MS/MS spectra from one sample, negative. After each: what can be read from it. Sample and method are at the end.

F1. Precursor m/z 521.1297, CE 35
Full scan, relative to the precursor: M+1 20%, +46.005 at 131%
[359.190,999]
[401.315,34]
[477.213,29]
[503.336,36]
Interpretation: Tentative composition C24H25O13-. This ion alone may not settle the call. Some main peaks are unassigned, so the spectrum may be mixed. Retention 42.0 min.

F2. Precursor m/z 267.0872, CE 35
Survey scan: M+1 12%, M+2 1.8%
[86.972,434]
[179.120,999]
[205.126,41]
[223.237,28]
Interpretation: Tentative composition C13H15O6-. Some main peaks are unassigned, so the spectrum may be mixed. Retention 40.5 min.

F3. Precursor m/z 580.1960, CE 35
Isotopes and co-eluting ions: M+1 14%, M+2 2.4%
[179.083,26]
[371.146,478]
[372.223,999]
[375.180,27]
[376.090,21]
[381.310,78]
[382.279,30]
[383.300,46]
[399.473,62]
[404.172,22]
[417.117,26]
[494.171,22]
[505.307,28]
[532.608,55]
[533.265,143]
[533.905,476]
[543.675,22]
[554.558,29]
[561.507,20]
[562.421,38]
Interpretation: Tentative composition C24H35O16-. The selected precursor is its M+1 isotope peak. Retention 41.1 min.

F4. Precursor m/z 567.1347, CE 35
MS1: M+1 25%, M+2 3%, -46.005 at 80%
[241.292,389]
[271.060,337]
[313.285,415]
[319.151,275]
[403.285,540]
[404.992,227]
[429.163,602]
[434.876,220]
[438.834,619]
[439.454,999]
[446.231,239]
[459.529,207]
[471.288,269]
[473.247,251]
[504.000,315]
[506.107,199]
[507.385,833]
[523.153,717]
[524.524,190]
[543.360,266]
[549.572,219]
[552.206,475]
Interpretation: Tentative composition C25H27O15-. This ion alone may not settle the call. Some main peaks are unassigned, so the spectrum may be mixed. Retention 42.0 min.

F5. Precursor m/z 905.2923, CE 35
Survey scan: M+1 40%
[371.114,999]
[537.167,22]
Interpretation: Tentative composition C39H53O24-. Retention 41.1 min.
Assigned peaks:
371.114 C20H19O7-

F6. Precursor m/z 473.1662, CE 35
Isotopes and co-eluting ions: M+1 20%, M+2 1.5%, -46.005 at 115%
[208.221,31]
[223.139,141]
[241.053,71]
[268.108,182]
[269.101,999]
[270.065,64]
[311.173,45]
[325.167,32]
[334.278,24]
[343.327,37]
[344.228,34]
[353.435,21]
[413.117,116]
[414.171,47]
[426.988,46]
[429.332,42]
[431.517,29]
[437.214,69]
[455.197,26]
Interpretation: Tentative composition C21H29O12-. Retention 52.8 min.

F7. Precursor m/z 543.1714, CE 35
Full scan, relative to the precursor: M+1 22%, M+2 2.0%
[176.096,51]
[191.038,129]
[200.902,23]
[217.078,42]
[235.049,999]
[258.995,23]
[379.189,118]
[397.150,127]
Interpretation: Tentative formulas, best first: C18H32N4O13P- (score 0.09, explains 87%). Retention 42.5 min.

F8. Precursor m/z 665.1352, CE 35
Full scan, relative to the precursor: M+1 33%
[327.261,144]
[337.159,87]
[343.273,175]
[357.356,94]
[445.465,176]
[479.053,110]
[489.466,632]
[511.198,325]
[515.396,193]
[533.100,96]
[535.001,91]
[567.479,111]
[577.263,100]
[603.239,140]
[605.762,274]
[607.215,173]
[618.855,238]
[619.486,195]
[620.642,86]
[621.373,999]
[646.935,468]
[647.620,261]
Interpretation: Tentative composition C29H29O18-. Some main peaks are unassigned, so the spectrum may be mixed. Retention 46.4 min.

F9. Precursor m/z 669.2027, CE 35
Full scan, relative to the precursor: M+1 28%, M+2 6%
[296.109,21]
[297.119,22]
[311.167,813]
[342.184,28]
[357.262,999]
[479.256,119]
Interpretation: Tentative composition C28H33N10O6S2-. Retention 43.8 min.

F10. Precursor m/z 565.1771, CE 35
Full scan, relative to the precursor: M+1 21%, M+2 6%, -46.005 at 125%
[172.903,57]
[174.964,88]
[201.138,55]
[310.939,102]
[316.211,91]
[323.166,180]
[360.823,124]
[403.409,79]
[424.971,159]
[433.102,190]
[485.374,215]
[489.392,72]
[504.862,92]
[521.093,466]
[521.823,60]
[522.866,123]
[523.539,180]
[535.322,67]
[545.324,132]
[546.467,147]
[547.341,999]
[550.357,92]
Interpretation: Tentative composition C23H33O16-. Some main peaks are unassigned, so the spectrum may be mixed. Retention 39.6 min.

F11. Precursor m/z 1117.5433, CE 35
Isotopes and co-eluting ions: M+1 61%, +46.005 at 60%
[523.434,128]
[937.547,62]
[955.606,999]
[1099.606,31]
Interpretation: Tentative composition C54H85O24-. This scan alone may not settle the call. Some main peaks are unassigned, so the spectrum may be mixed. Retention 53.7 min.

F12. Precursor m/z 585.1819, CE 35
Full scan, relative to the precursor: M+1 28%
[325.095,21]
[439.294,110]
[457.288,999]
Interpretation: Tentative composition C26H33O15-. Some main peaks are unassigned, so the spectrum may be mixed. Retention 42.4 min.

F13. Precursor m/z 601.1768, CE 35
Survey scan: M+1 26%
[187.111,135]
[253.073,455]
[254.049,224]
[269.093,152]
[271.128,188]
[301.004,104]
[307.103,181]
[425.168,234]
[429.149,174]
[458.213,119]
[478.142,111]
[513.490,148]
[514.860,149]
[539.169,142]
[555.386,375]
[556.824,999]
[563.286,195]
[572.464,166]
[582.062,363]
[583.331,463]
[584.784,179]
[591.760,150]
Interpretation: Tentative composition C26H33O16-. Some main peaks are unassigned, so the spectrum may be mixed. Retention 46.3 min.

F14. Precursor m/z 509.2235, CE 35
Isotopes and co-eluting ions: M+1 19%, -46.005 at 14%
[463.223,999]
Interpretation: Tentative composition C22H37O13-. This scan alone may not settle the call. Retention 44.4 min.

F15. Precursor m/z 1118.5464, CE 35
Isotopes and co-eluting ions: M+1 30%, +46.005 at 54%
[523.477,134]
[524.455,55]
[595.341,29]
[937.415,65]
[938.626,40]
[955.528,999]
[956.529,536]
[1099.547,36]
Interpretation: Tentative composition C54H85O24-. The selected precursor is its M+1 isotope peak. Retention 53.7 min.

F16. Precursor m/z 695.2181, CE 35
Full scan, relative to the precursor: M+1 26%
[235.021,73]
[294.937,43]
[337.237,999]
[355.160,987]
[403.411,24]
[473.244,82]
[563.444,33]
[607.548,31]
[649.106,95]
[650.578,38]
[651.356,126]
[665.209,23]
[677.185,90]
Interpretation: Tentative composition C32H39O17-. This scan alone may not settle the call. Retention 42.3 min.
Assigned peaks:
355.160 C14H27O10-
337.237 C20H33O4-

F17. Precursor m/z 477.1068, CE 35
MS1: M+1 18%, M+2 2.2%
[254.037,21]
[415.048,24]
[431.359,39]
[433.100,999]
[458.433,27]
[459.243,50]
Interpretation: Unknown. Retention 42.6 min.

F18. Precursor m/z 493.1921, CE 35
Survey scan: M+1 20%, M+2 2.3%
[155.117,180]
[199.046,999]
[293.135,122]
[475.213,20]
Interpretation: Tentative composition C21H33O13-. This scan alone may not settle the call. Retention 41.6 min.
Assigned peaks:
199.046 C5H11O8-

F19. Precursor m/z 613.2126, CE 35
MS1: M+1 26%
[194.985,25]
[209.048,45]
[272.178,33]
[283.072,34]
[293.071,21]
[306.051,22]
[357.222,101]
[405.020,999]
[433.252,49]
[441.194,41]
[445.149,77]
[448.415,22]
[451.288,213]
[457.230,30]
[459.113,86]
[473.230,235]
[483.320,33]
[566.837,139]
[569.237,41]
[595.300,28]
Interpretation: Tentative composition C28H37O15-. This scan alone may not settle the call. Some main peaks are unassigned, so the spectrum may be mixed. Retention 40.8 min.

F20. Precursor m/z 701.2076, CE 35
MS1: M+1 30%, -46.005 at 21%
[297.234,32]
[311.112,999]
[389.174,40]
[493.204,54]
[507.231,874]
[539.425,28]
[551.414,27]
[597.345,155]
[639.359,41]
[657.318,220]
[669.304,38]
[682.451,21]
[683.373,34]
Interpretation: Tentative formulas, best first: C26H43N2O16P2- (score 0.11, explains 54%). Retention 46.5 min.

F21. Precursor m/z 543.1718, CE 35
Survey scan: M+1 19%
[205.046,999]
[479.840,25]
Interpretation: Tentative composition C24H31O14-. This ion alone may not settle the call. Some main peaks are unassigned, so the spectrum may be mixed. Retention 44.1 min.

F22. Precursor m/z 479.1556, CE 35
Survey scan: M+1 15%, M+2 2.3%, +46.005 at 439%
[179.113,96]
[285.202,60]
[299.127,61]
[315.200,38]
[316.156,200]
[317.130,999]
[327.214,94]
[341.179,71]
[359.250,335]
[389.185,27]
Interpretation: Tentative composition C23H27O11-. This scan alone may not settle the call. Some main peaks are unassigned, so the spectrum may be mixed. Retention 41.6 min.

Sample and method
Listed for the study as a whole: Petroselinum crispum, blank sample
Mass spectrometer: LTQ-FT (Thermo Fisher Scientific)
Sample metadata: cultivar: Paramount; organism: Petroselinum crispum; treatment: cultivation shelf grown; tissue: root
Project: LC-MS analysis of parsley
